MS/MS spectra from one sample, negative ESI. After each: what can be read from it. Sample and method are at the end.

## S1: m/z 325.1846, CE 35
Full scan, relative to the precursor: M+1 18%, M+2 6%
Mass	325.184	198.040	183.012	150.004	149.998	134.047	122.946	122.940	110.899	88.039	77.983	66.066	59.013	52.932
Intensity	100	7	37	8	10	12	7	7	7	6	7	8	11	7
Ion formula probably C18H29O3S-. This scan alone may not settle the call. Retention time: 1371 s.

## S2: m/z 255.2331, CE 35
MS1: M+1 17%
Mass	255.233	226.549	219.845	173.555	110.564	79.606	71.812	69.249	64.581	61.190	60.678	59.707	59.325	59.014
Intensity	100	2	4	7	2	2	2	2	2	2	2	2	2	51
Likely formula C16H32O2 ([M-H]-, ion C16H31O2-). (p = 0.90). Retention time: 1372 s.
Peaks: 59.014 C2H3O2- | 255.233 C16H31O2- (precursor)
Possible structures for C16H32O2 [M-H]- (probability): Palmitic acid, CCCCCCCCCCCCCCCC(=O)O, p=0.05 | 3,13-dimethyltetradecanoic acid, CC(C)CCCCCCCCCC(C)CC(=O)O, p=0.04 | 3,7,11-trimethyltridecanoic acid, CCC(C)CCCC(C)CCCC(C)CC(=O)O, p=0.04 | 3,5-dimethyl-tetradecanoic acid, CCCCCCCCCC(C)CC(C)CC(=O)O, p=0.04 | other, p=0.83

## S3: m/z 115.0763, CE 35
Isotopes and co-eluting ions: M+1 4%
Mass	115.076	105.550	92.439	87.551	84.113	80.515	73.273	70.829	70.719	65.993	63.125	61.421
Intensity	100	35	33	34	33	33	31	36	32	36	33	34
Ion formula probably C6H11O2-. This scan alone may not settle the call. Much of the strong signal is not assigned to this ion. Retention time: 1373 s.

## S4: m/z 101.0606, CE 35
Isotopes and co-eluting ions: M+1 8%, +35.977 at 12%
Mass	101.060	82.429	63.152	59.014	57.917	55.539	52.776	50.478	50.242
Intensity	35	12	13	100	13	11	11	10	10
Likely formula C5H10O2 ([M-H]-, ion C5H9O2-). This scan alone may not settle the call. (p = 0.71). Retention time: 1373 s.
Peaks: 59.014 C2H3O2- (C3H6 lost) | 101.060 C5H9O2- (precursor)

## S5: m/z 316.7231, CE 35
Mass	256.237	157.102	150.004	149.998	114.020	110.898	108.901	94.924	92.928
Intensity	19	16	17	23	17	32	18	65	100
Reads as inorganic or metal-containing ion. (p = 0.80). Retention time: 1373 s.

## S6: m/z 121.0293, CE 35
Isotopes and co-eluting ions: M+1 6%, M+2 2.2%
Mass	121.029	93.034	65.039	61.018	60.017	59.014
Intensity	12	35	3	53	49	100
Likely formula C7H6O2 ([M-H]-, ion C7H5O2-). Retention time: 1374 s.

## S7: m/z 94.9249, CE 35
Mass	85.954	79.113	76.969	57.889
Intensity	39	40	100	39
Reads as inorganic or metal-containing ion. (p = 0.65). Retention time: 1374 s.

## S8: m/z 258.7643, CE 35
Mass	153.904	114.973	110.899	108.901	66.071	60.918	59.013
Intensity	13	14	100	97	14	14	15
Reads as inorganic or metal-containing ion. This scan alone may not settle the call. (p = 0.78). Retention time: 1374 s.

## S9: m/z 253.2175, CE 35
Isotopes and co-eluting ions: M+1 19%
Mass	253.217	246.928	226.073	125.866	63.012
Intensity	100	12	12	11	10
Ion formula probably C16H29O2-. Retention time: 1375 s.

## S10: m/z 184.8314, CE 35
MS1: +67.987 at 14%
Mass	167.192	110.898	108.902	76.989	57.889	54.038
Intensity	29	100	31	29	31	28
Reads as inorganic or metal-containing ion. This scan alone may not settle the call. (p = 0.78). Retention time: 1375 s.

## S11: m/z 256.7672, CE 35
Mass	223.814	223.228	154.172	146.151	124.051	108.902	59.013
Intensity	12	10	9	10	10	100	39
No confident formula. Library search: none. Retention time: 1376 s.

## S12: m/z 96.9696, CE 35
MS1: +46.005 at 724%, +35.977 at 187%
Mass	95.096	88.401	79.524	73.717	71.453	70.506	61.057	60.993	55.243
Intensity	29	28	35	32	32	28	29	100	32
Ion formula probably CH2ClO3-. This scan alone may not settle the call. Much of the strong signal is not assigned to this ion. Retention time: 1376 s.

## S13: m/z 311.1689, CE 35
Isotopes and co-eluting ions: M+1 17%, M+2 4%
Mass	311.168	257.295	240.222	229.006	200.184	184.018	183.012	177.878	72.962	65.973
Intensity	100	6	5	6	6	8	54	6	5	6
Ion formula probably C17H27O3S-. (p = 0.74). Retention time: 1376 s.
Peaks: 183.012 C8H7O3S- | 184.018 C8H8O3S-• | 311.168 C17H27O3S- (precursor)
Possible structures for C17H28O3S [M-H]- (probability): 4-undecan-3-ylbenzenesulfonic acid, CCCCCCCCC(CC)c1ccc(S(=O)(=O)O)cc1, p=0.22 | C11-LAS, CCCCCCC(CCCC)c1ccc(S(=O)(=O)O)cc1, p=0.18 | 4-undecylbenzenesulfonic acid, CCCCCCCCCCCc1ccc(S(=O)(=O)O)cc1, p=0.12 | 4-undecan-2-ylbenzenesulfonic acid, CCCCCCCCCC(C)c1ccc(S(=O)(=O)O)cc1, p=0.06 | other, p=0.42

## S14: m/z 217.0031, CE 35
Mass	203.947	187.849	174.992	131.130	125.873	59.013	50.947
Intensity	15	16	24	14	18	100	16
Neutral losses: C2H2O to 174.992. No confident formula. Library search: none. Retention time: 1377 s.

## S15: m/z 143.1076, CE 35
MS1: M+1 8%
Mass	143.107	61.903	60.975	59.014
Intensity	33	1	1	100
Likely formula C8H16O2 ([M-H]-, ion C8H15O2-). (p = 0.79). Retention time: 1377 s.
Peaks: 59.014 C2H3O2- (C6H12 lost) | 143.107 C8H15O2- (precursor)
Possible structures for C8H16O2 [M-H]- (probability): Hexyl acetate, CCCCCCOC(C)=O, p=0.25 | other, p=0.75

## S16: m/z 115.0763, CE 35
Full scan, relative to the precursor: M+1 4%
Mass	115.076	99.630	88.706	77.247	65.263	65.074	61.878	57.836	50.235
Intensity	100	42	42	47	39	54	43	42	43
Ion formula probably C6H11O2-. This scan alone may not settle the call. Much of the strong signal is not assigned to this ion. Retention time: 1378 s.

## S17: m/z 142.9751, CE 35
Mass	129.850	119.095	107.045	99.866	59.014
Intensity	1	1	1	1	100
Ion formula probably C2H4ClO5-. Another ion of the same compound would help confirm this. (p = 0.71) The spectrum may be mixed. Retention time: 1379 s.

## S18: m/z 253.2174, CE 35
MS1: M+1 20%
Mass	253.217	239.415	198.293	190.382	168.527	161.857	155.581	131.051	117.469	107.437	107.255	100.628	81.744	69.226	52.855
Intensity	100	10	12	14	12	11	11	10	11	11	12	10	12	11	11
Ion formula probably C16H29O2-. This scan alone may not settle the call. Much of the strong signal is not assigned to this ion. Retention time: 1380 s.

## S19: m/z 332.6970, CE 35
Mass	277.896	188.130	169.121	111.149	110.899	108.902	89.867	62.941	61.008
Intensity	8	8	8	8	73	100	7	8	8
Reads as inorganic or metal-containing ion. (p = 0.65). Retention time: 1380 s.

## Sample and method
Organism: Vibrio cholerae
Acquired on: Thermo Fusion Orbitrap
Study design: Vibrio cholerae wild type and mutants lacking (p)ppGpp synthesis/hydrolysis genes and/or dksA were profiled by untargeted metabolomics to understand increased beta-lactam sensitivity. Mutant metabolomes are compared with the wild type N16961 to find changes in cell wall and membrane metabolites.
Sample metadata: strain: N16961 background; method: hilic neg; material: bacterial cells
Project: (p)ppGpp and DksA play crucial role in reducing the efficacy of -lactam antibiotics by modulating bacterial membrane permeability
